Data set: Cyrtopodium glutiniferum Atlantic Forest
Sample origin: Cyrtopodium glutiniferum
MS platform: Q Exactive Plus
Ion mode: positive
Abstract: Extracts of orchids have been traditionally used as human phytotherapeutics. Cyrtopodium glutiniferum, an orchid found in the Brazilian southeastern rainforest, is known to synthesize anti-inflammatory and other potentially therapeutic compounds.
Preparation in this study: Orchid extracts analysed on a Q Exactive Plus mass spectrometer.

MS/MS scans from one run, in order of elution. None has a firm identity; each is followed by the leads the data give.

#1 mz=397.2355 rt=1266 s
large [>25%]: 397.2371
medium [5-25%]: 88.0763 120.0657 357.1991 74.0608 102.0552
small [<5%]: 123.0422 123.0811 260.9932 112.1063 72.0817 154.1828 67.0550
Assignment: Ion formula C20H38KO5+; adduct and structure open. This ion alone may not settle the call.

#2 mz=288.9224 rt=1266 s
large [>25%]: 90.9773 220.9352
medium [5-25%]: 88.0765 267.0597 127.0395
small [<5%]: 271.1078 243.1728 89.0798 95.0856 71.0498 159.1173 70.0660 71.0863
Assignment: Likely inorganic or metal-containing ion. A better scan would help confirm this.

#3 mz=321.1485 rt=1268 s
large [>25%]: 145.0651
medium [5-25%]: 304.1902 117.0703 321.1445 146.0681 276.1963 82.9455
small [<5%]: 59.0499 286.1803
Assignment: By mass alone: 145.0651 C10H9O+, 117.0703 C9H9+. Formula candidates: C21H21O3+ (37% of fragment height).

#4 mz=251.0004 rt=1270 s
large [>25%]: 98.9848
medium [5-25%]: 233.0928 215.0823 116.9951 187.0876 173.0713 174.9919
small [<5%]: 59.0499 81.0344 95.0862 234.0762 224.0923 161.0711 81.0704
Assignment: Ion C6H14Cl2O4P+, likely [M+H]+ of C6H13Cl2O4P; structure open.

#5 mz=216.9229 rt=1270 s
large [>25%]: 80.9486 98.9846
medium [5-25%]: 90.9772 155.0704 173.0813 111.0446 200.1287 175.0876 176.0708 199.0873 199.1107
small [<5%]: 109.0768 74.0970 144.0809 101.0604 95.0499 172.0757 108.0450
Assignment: Likely salt cluster ion: C2H2O4ClNa4+. A better scan would help confirm this.

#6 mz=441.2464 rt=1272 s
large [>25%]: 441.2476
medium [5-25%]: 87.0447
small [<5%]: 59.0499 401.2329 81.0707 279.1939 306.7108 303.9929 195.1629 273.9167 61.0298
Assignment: Ion C21H38NaO8+, likely [M+Na]+ of C21H38O8; structure open. This ion alone may not settle the call.
Peak assignments: 59.0499 = C3H7O+; 81.0707 = C6H9+; 87.0447 = C4H7O2+; 279.1939 = C15H28NaO3+ loss of C6H10O5; 441.2476 = C21H38NaO8+ (precursor)

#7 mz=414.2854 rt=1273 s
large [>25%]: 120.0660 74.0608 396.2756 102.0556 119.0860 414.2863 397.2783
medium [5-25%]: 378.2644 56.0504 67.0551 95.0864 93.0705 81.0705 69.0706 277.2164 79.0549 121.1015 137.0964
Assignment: Ion C22H40NO6+, likely [M+H]+ of C22H39NO6; structure open.
Peak assignments: 56.0504 = C3H6N+; 67.0551 = C5H7+; 69.0706 = C5H9+; 74.0608 = C3H8NO+; 79.0549 = C6H7+; 81.0705 = C6H9+; 93.0705 = C7H9+; 95.0864 = C7H11+; 102.0556 = C4H8NO2+; 119.0860 = C9H11+; 120.0660 = C4H10NO3+; 121.1015 = C9H13+; 137.0964 = C9H13O+; 277.2164 = C18H29O2+ loss of C4H11NO4; 378.2644 = C22H36NO4+ loss of 2 H2O; 396.2756 = C22H38NO5+ loss of H2O; 414.2863 = C22H40NO6+ (precursor)

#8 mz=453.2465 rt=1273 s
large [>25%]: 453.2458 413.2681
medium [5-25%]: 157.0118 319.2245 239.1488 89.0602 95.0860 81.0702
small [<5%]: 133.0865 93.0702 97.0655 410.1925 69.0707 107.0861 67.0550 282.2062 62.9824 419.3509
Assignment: By mass alone: 133.0865 C6H13O3+, 107.0861 C8H11+, 97.0655 C6H9O+, 95.0860 C7H11+, 93.0702 C7H9+, 89.0602 C4H9O2+, 81.0702 C6H9+, 67.0550 C5H7+.

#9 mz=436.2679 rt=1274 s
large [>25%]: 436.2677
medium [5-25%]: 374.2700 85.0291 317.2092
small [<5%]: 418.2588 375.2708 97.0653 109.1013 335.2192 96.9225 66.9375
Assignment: Ion C22H39NNaO6+, likely [M+Na]+ of C22H39NO6; structure open.

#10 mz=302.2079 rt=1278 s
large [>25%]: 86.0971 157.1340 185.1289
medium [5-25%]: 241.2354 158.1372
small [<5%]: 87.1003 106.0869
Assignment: [M+H]+ of C14H27N3O4; a weak lead is Ala-Ile-Val, CCC(C)C(NC(=O)C(C)N)C(=O)NC(C(=O)O)C(C)C or something close to it.
Chance of each structure for C14H27N3O4 [M+H]+: Ala-Ile-Val, CCC(C)C(NC(=O)C(C)N)C(=O)NC(C(=O)O)C(C)C: 57%; Ala-Leu-Val, CC(C)CC(NC(=O)C(C)N)C(=O)NC(C(=O)O)C(C)C: 6%; something else: 37%
Peak assignments: 86.0971 = C5H12N+; 106.0869 = C4H12NO2+ loss of C10H16N2O2; 157.1340 = C8H17N2O+ loss of C6H11NO3; 185.1289 = C9H17N2O2+ loss of C5H11NO2

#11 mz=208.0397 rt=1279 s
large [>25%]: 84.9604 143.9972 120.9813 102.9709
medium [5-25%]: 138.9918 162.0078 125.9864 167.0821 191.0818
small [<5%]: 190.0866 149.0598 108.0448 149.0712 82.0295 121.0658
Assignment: Likely calcium adduct ion: CaC7H10N3O2+.

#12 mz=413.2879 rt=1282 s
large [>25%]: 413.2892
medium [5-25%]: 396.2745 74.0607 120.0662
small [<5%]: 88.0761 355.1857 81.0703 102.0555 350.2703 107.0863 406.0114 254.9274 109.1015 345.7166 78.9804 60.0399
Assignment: By mass alone: 120.0662 C4H10NO3+, 109.1015 C8H13+, 107.0863 C8H11+, 102.0555 C4H8NO2+, 88.0761 C4H10NO+, 81.0703 C6H9+, 74.0607 C3H8NO+.

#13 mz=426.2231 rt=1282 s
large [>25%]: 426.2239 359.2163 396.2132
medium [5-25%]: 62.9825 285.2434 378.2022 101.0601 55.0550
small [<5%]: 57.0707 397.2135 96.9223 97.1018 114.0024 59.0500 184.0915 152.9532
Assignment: Neutral losses: CH2O to 396.2132. By mass alone: 101.0601 C5H9O2+, 97.1018 C7H13+.

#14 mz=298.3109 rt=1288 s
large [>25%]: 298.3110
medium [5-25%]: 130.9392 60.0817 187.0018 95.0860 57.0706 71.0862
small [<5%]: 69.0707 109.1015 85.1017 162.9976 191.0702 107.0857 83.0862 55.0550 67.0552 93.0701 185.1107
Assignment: Ion formula probably C19H40NO+.
Peak assignments: 55.0550 = C4H7+; 57.0706 = C4H9+; 60.0817 = C3H10N+; 67.0552 = C5H7+; 69.0707 = C5H9+; 71.0862 = C5H11+; 83.0862 = C6H11+; 85.1017 = C6H13+; 93.0701 = C7H9+; 95.0860 = C7H11+; 107.0857 = C8H11+ loss of C11H29NO; 109.1015 = C8H13+ loss of C11H27NO; 298.3110 = C19H40NO+ (precursor)

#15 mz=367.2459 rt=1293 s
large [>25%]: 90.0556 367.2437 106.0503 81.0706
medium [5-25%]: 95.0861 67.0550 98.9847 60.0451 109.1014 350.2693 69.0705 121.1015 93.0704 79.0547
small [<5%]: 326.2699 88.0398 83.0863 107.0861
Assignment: By mass alone: 121.1015 C9H13+, 109.1014 C8H13+, 106.0503 C3H8NO3+, 95.0861 C7H11+, 93.0704 C7H9+, 90.0556 C3H8NO2+, 81.0706 C6H9+, 79.0547 C6H7+, 69.0705 C5H9+, 67.0550 C5H7+.
